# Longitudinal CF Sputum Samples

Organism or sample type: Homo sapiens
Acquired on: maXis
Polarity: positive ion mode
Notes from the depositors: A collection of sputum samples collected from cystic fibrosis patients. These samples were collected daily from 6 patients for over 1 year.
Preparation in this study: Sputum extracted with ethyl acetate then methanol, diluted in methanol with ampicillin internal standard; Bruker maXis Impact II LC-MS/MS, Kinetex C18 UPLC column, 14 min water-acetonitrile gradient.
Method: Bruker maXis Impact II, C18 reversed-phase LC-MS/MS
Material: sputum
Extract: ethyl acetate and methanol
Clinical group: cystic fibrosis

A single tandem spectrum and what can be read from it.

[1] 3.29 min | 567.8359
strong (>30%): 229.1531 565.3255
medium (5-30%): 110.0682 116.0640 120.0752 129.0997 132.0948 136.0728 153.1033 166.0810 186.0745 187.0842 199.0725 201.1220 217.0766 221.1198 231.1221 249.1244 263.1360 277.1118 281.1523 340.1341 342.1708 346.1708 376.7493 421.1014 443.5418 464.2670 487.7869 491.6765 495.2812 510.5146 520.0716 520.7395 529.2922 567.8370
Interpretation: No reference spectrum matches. No formula scored well. Small ions: 153.1033 C8H13N2O+.
